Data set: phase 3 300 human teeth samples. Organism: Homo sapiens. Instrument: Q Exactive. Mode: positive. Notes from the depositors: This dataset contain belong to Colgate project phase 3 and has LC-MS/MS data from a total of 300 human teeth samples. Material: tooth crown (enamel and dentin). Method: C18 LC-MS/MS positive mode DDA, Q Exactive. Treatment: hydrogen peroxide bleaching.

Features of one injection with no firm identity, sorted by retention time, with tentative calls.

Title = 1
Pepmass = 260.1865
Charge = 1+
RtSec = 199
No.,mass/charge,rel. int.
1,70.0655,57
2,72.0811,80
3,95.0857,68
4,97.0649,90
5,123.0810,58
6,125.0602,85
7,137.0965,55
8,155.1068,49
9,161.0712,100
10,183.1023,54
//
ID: Small ions: 155.1068 C9H15O2+, 97.0649 C6H9O+, 95.0857 C7H11+, 72.0811 C4H10N+, 70.0655 C4H8N+. Commonly read as 70.0655 (proline immonium), though other structures fit. Formula: undetermined. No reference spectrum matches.

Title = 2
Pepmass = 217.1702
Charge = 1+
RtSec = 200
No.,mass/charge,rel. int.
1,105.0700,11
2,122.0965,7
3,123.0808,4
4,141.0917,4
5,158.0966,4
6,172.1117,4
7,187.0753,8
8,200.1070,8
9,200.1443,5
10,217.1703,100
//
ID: Likely formula C14H20N2 ([M+H]+, ion C14H21N2+).

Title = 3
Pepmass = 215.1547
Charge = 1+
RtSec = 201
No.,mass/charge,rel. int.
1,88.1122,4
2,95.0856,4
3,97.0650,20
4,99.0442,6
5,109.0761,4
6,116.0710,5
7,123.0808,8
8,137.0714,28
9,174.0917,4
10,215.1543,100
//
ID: Tentative composition C14H19N2+. This scan alone may not settle the call.

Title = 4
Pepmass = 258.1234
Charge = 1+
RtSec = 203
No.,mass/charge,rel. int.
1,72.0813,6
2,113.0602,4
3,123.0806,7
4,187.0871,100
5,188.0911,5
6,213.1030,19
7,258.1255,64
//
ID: Likely formula C14H15N3O2 ([M+H]+, ion C14H16N3O2+). This scan alone may not settle the call. Estimated probability 0.70.
Fragment ions: 72.0813: C4H10N+ | 113.0602: C6H9O2+ | 123.0806: C8H11O+ | 187.0871: C11H11N2O+ loss of C3H5NO | 213.1030: C13H13N2O+ loss of CH3NO | 258.1255: precursor

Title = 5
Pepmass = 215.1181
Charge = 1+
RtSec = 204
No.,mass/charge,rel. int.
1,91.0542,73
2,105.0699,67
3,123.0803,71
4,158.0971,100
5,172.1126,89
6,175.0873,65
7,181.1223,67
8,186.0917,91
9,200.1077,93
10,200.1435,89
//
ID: Tentative composition C13H15N2O+. Estimated probability 0.58.
Fragment ions: 91.0542: C7H7+ | 105.0699: C8H9+ | 123.0803: C8H11O+ loss of C5H4N2 | 158.0971: C11H12N+ loss of C2H3NO | 172.1126: C12H14N+ loss of HNCO | 175.0873: C10H11N2O+ loss of C3H4 | 186.0917: C12H12NO+ loss of CH3N

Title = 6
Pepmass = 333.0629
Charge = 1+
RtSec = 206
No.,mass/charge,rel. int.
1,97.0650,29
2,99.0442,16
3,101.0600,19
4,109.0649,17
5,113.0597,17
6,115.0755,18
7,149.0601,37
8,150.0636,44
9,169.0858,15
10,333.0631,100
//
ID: [M+Na]+ of C12H14N4O4S; best candidate, uncertain: Sulfadimethoxine, COc1cc(NS(=O)(=O)c2ccc(N)cc2)nc(OC)n1. This ion alone may not settle the call. Estimated probability 0.57.
Fragment ions: 97.0650: C6H9O+ | 99.0442: C5H7O2+ | 101.0600: C5H9O2+ | 109.0649: C7H9O+ | 113.0597: C6H9O2+ | 115.0755: C6H11O2+ | 149.0601: C9H9O2+ | 150.0636: C5H9N3NaO+ | 169.0858: C9H13O3+ | 333.0631: precursor

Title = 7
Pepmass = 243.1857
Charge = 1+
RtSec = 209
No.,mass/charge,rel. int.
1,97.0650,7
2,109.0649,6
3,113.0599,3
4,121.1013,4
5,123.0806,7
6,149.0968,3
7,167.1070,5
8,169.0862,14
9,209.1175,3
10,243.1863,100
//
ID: Small ions: 121.1013 C9H13+. Formula: undetermined. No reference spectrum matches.

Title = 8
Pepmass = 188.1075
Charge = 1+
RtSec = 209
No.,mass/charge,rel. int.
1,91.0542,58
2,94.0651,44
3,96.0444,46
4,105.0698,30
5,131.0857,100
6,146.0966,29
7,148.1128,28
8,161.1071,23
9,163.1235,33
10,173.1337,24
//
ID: Tentative composition C12H14NO+. Estimated probability 0.82.
Fragment ions: 91.0542: C7H7+ loss of C5H7NO | 94.0651: C6H8N+ loss of C6H6O | 96.0444: C5H6NO+ loss of C7H8 | 105.0698: C8H9+ loss of C4H5NO | 131.0857: C10H11+ loss of C2H3NO | 146.0966: C10H12N+ loss of C2H2O

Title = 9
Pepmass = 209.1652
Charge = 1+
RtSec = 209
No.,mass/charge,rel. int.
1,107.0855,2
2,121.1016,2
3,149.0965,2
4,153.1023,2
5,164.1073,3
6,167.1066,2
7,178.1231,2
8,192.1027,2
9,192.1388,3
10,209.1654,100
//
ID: Tentative composition C12H21N2O+. Estimated probability 0.78.
Structure candidates for C12H20N2O [M+H]+, most likely first: Ammodendrine, CC(=O)N1C=C(C2CCCCN2)CCC1 (0.10) | other (0.90)
Fragment ions: 107.0855: C8H11+ | 121.1016: C9H13+ loss of C3H8N2O | 149.0965: C10H13O+ loss of C2H8N2 | 153.1023: C8H13N2O+ loss of C4H8 | 164.1073: C10H14NO+ loss of C2H7N | 178.1231: C11H16NO+ loss of CH5N | 192.1388: C12H18NO+ loss of NH3 | 209.1654: precursor

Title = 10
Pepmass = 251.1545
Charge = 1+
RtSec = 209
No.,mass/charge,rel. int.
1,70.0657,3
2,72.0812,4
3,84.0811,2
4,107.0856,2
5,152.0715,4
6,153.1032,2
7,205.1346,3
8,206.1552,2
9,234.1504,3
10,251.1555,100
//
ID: Tentative composition C17H19N2+. This scan alone may not settle the call.

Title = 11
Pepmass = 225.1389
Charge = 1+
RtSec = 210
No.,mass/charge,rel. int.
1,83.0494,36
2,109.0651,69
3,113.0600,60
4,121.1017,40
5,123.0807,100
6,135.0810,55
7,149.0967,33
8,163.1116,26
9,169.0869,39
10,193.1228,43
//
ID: Small ions: 169.0869 C9H13O3+. Formula: undetermined. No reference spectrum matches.

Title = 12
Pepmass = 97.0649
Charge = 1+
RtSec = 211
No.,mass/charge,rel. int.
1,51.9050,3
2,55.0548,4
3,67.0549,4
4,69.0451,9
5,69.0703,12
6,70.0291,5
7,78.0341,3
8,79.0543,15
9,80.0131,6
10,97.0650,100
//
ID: Likely formula C6H8O ([M+H]+, ion C6H9O+). Estimated probability 0.85.
Structure candidates for C6H8O [M+H]+, most likely first: 2-cyclohexen-1-one, O=C1C=CCCC1 (0.13) | 3-methyl-2-cyclopenten-1-one, CC1=CC(=O)CC1 (0.11) | CC1=CCCC1=O (0.06) | other (0.70)
Fragment ions: 55.0548: C4H7+ loss of C2H2O | 67.0549: C5H7+ loss of CH2O | 69.0703: C5H9+ loss of CO | 79.0543: C6H7+ loss of H2O | 97.0650: precursor

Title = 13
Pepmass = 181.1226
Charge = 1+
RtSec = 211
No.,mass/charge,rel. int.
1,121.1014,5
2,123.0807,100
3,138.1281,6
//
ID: Tentative composition C11H17O2+. This spectrum alone may not be enough to confirm it. Estimated probability 0.71.
Fragment ions: 121.1014: C9H13+ loss of C2H4O2 | 123.0807: C8H11O+ loss of C3H6O

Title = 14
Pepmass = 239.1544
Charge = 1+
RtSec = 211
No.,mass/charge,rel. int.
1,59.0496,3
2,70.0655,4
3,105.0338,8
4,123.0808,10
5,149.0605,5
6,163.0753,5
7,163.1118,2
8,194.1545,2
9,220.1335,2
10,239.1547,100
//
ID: Small ions: 59.0496 C3H7O+. Formula: undetermined. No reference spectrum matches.

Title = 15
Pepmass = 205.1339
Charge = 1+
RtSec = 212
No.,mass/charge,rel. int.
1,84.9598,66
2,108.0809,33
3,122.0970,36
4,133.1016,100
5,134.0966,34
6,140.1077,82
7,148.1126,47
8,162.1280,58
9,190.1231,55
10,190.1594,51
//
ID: Tentative composition C12H17N2O+. Estimated probability 0.85.
Fragment ions: 108.0809: C7H10N+ loss of C5H7NO | 122.0970: C8H12N+ loss of C4H5NO | 133.1016: C10H13+ loss of C2H4N2O | 134.0966: C9H12N+ loss of C3H5NO | 140.1077: C8H14NO+ loss of C4H3N | 148.1126: C10H14N+ loss of C2H3NO | 162.1280: C11H16N+ loss of HNCO
